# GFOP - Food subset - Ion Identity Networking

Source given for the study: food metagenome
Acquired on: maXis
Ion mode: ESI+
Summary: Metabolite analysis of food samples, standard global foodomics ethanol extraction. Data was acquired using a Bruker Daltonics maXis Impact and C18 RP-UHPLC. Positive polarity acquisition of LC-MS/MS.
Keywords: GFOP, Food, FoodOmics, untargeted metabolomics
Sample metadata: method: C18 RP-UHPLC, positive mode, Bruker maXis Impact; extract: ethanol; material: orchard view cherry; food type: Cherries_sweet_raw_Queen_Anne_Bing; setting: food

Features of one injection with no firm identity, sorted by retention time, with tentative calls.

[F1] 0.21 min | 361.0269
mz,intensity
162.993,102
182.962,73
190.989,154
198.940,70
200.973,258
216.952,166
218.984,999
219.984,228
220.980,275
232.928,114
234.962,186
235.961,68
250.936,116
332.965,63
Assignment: Likely inorganic or metal-containing ion.

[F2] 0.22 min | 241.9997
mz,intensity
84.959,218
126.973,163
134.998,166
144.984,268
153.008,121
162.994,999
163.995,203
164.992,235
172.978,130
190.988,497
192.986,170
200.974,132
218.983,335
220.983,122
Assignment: Likely inorganic or metal-containing ion.

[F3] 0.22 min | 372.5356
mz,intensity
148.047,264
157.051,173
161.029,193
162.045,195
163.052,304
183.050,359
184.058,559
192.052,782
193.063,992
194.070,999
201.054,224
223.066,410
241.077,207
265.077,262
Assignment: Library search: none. No confident formula.

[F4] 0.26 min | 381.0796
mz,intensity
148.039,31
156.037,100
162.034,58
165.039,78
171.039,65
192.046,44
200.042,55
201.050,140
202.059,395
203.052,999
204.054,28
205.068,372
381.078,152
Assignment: The ion is C15H18NaO10+. This scan alone may not settle the call.

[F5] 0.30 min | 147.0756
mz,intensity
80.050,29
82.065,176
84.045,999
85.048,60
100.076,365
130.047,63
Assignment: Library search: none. No confident formula. By mass alone: 100.076 C5H10NO+, 84.045 C4H6NO+, 82.065 C5H8N+. Often a marker: 84.045 (glutamate or glutamine fragment); isomers are possible.

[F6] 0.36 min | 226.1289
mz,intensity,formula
80.050,165,
85.029,884,C4H5O2+ (loss of C4H15NO4)
97.028,350,C5H5O2+ (loss of C3H15NO4)
109.029,186,C6H5O2+ (loss of C2H15NO4)
110.060,350,
126.054,182,
127.039,534,C6H7O3+ (loss of C2H13NO3)
136.075,118,
138.055,528,
138.090,137,
145.049,407,C6H9O4+ (loss of C2H11NO2)
154.050,999,
164.070,174,
180.065,234,
Assignment: Best ion formula, uncertain: C8H20NO6+.

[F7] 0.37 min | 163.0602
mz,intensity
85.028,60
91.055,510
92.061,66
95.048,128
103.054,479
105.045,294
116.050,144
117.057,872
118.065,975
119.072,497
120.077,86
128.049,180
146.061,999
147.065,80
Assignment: Best ion formula, uncertain: C6H11O5+. Some main peaks are unassigned, so the spectrum may be mixed.

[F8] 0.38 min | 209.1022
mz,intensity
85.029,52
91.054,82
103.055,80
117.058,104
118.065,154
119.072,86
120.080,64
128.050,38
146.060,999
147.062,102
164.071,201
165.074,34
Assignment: The ion is C8H17O6+. This scan alone may not settle the call. Some main peaks are unassigned, so the spectrum may be mixed.

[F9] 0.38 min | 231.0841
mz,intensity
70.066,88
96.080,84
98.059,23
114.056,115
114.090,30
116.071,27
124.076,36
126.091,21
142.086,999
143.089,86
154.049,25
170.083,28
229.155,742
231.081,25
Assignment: The ion is C8H16NaO6+. This ion alone may not settle the call. Some main peaks are unassigned, so the spectrum may be mixed.

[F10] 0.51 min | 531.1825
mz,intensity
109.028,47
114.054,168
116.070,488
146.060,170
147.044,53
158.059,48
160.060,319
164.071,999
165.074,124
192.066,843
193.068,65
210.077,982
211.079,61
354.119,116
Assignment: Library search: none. No confident formula. By mass alone: 116.070 C5H10NO2+, 114.054 C5H8NO2+.

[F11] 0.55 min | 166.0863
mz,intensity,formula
77.039,36,
79.055,36,
91.054,149,C7H7+ (loss of C2H5NO2)
93.068,57,
95.048,74,C6H7O+ (loss of C3H5NO)
103.054,670,C8H7+ (loss of CH5NO2)
104.058,72,
105.045,168,
117.056,82,
118.064,118,
119.072,101,
120.081,999,C8H10N+ (loss of CH2O2)
121.086,111,
146.060,89,
Assignment: Tentatively Phenylalanine, NC(Cc1ccccc1)C(=O)O (C9H11NO2, [M+H]+).
Candidates for C9H11NO2 [M+H]+, with the chance of each: Phenylalanine, NC(Cc1ccccc1)C(=O)O 0.65 | not listed 0.35

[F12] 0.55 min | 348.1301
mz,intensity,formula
85.030,51,
120.081,729,C8H10N+
121.083,89,
140.070,715,C7H10NO2+
141.074,53,
149.061,99,
166.087,376,
167.088,61,
168.066,999,C8H10NO3+ (loss of C6H12O6)
169.066,69,
182.082,193,C9H12NO3+ (loss of C5H10O6)
186.079,83,
210.076,307,C10H12NO4+ (loss of C4H10O5)
285.130,57,
Assignment: Best ion formula, uncertain: C14H22NO9+.

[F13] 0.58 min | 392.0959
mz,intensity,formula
145.051,47,
146.061,215,C9H8NO+
147.064,52,
164.071,438,C9H10NO2+
192.065,49,C10H10NO3+
200.043,39,
203.054,229,
210.075,206,
213.038,41,
214.059,48,
230.042,877,C10H9NNaO4+ (loss of C6H10O5)
231.045,79,
255.020,33,
392.097,999,precursor
Assignment: Ion C16H19NNaO9+, likely [M+Na]+ of C16H19NO9; structure open. This ion alone may not settle the call.

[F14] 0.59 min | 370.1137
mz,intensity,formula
128.048,20,
146.060,999,C9H8NO+
147.064,109,
190.051,116,C10H8NO3+ (loss of C6H12O6)
208.061,41,C10H10NO4+ (loss of C6H10O5)
Assignment: Ion C16H20NO9+, likely [M+H]+ of C16H19NO9; structure open.
Candidates for C16H19NO9 [M+H]+, with the chance of each: O=C(O)CC1(O)C(=O)N(C2OC(CO)C(O)C(O)C2O)c2ccccc21 0.09 | O=C(O)CC1(OC2OC(CO)C(O)C(O)C2O)C(=O)Nc2ccccc21 0.05 | not listed 0.86

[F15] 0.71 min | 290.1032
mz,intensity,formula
106.065,197,C7H8N+ (loss of C8H8O5)
119.049,34,
122.059,146,
134.060,150,C8H8NO+ (loss of C7H8O4)
135.045,44,C8H7O2+ (loss of C7H9NO3)
139.039,837,C7H7O3+ (loss of C8H9NO2)
140.042,66,
146.059,51,C9H8NO+ (loss of C6H8O4)
147.044,71,C9H7O2+ (loss of C6H9NO3)
152.071,999,C8H10NO2+ (loss of C7H6O3)
153.073,67,
164.071,43,C9H10NO2+ (loss of C6H6O3)
178.086,32,
290.102,285,precursor
Assignment: Ion C15H16NO5+, likely [M+H]+ of C15H15NO5; structure open.

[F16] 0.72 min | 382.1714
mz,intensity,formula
90.055,187,C3H8NO2+
98.023,45,C4H4NO2+
103.076,37,
116.034,56,C4H6NO3+
124.076,61,C7H10NO+
142.086,68,C7H12NO2+
184.097,259,C9H14NO3+ (loss of C6H14O7)
202.107,409,C9H16NO4+ (loss of C6H12O6)
203.052,106,
203.111,34,
205.068,112,
220.118,999,C9H18NO5+ (loss of C6H10O5)
221.121,107,
252.071,40,C8H14NO8+ (loss of C7H14O2)
Assignment: [M+H]+ of C15H27NO10; a weak lead is CC(C)(COC1OC(CO)C(O)C(O)C1O)C(O)C(=O)NCCC(=O)O or something close to it.
Candidates for C15H27NO10 [M+H]+, with the chance of each: CC(C)(COC1OC(CO)C(O)C(O)C1O)C(O)C(=O)NCCC(=O)O 0.24 | not listed 0.76

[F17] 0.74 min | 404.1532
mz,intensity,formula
146.058,18,C7H9NNaO+
183.042,7,
192.051,12,C6H10NO6+
194.081,10,C10H12NO3+
224.091,14,
227.044,7,
242.101,105,C9H17NNaO5+ (loss of C6H10O5)
243.105,8,
287.111,157,C11H20NaO7+ (loss of C4H7NO3)
288.115,26,
321.088,14,
333.121,33,
334.122,7,
404.153,999,precursor
Assignment: Ion C15H27NNaO10+, likely [M+Na]+ of C15H27NO10; structure open.
Candidates for C15H27NO10 [M+Na]+, with the chance of each: CC(C)(COC1OC(CO)C(O)C(O)C1O)C(O)C(=O)NCCC(=O)O 0.18 | not listed 0.82

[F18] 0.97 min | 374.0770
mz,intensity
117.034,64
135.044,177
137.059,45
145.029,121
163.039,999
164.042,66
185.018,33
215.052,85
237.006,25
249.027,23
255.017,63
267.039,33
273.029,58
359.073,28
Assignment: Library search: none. Tentative formulas, best first: C15H15F3N3O3S+ 0.74. Top candidate: [M+H]+ of C15H14F3N3O3S. Assuming C15H15F3N3O3S+: fragments: 273.029 C14H7F2N2S+, 137.059 C8H9O2+, 135.044 C8H7O2+.

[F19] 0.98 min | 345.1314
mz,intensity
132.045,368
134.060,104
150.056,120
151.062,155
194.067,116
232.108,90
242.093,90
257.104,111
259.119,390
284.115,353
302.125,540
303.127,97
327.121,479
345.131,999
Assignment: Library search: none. No confident formula. Precursor loses H2O to 327.121, HNCO to 302.125.

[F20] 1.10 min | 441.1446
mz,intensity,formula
92.050,81,C6H6N+
108.044,295,C6H6NO+
122.061,99,C7H8NO+
124.086,441,C6H10N3+ (piece *Nc1nc(C)cc(C)n1)
145.050,90,C6H9O4+
156.013,224,
186.034,159,
204.044,733,
254.103,434,C12H16NO5+ (piece *c1ccc(NC2OC(CO)C(O)C(O)C2O)cc1)
255.107,85,
279.090,94,
318.063,231,
321.101,71,
441.144,999,precursor
Assignment: [M+H]+ of C18H24N4O7S, probably Cc1cc(C)nc(NS(=O)(=O)c2ccc(NC3OC(CO)C(O)C(O)C3O)cc2)n1.
Candidates for C18H24N4O7S [M+H]+, with the chance of each: Cc1cc(C)nc(NS(=O)(=O)c2ccc(NC3OC(CO)C(O)C(O)C3O)cc2)n1 0.76 | not listed 0.24

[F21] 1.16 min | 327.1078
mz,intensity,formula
85.029,21,
119.049,134,C8H7O+
147.044,999,C9H7O2+ (loss of C6H12O6)
148.048,88,
165.055,202,C9H9O3+ (loss of C6H10O5)
Assignment: [M+H]+ of C15H18O8; probably Coumaroyl Hexoside, O=C(C=Cc1ccc(O)cc1)OC1OC(CO)C(O)C(O)C1O or a near isomer.
Candidates for C15H18O8 [M+H]+, with the chance of each: Coumaroyl Hexoside, O=C(C=Cc1ccc(O)cc1)OC1OC(CO)C(O)C(O)C1O 0.33 | O=C(O)C=Cc1ccc(OC2OC(CO)C(O)C(O)C2O)cc1 0.07 | O=C(C=Cc1ccccc1O)OC1OC(CO)C(O)C(O)C1O 0.04 | O=C(C=Cc1ccc(O)cc1)OCC1OC(O)C(O)C(O)C1O 0.03 | O=c1ccc2c(o1)CC(OC1OC(CO)C(O)C(O)C1O)C=C2 0.03 | not listed 0.50

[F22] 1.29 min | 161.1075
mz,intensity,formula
91.055,67,C7H7+ (loss of C3H6N2)
105.045,29,
115.054,207,C9H7+ (loss of CH6N2)
116.054,52,
117.068,197,
118.064,39,
127.056,33,
128.052,51,
129.058,29,
143.073,533,C10H9N+•
144.080,999,C10H10N+ (loss of NH3)
145.062,44,
145.084,125,
155.060,187,
Assignment: [M+H]+ of C10H12N2, probably Tryptamine, NCCc1c[nH]c2ccccc12. Likely class: Indoles and derivatives.
Candidates for C10H12N2 [M+H]+, with the chance of each: Tryptamine, NCCc1c[nH]c2ccccc12 0.83 | not listed 0.17

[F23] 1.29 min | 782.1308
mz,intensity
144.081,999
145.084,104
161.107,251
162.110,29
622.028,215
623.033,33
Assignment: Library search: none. No confident formula. By mass alone: 161.107 C10H13N2+, 144.081 C10H10N+.

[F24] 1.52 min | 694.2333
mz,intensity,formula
147.044,999,C9H7O2+
148.047,99,
339.108,129,C16H19O8+
340.111,22,
361.090,205,
Assignment: Best ion formula, uncertain: C32H40NO16+.

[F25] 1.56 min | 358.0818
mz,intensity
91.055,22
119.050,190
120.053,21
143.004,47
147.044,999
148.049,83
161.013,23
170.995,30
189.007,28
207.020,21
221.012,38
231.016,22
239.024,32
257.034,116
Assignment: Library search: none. No confident formula.

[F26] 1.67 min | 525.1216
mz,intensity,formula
147.045,54,C9H7O2+
163.041,29,
217.010,43,C9H6NaO5+
219.021,35,
280.041,19,
317.125,21,
331.100,190,C12H20NaO9+ (loss of C9H6O5)
332.099,34,
347.097,20,C14H19O10+ (loss of C7H7NaO4)
351.072,18,C16H15O9+ (loss of C5H11NaO5)
379.068,58,
497.127,36,C20H26NaO13+ (loss of CO)
525.121,999,precursor
Assignment: Best ion formula, uncertain: C21H26NaO14+.
Candidates for C21H26O14 [M+Na]+, with the chance of each: CC1OC(OCC2OC(Oc3coc4cc(O)cc(O)c4c3=O)C(O)C(O)C2O)C(O)C(O)C1O 0.28 | not listed 0.72

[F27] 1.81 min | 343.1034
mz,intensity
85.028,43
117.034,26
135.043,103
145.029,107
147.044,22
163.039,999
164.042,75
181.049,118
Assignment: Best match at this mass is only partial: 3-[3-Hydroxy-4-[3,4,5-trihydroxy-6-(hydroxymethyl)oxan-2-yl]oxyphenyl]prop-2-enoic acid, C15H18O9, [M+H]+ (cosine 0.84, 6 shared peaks). No confident formula. Precursor loses C6H12O6 to 163.039.

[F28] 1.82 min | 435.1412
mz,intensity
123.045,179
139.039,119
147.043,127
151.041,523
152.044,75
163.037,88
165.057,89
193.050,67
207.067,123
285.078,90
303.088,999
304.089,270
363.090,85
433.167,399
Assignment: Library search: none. No confident formula. By mass alone: 139.039 C7H7O3+, 123.045 C7H7O2+.

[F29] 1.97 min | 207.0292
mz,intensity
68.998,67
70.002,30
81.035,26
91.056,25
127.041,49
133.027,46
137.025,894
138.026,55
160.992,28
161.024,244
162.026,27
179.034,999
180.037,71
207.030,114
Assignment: Likely metal adduct ion.
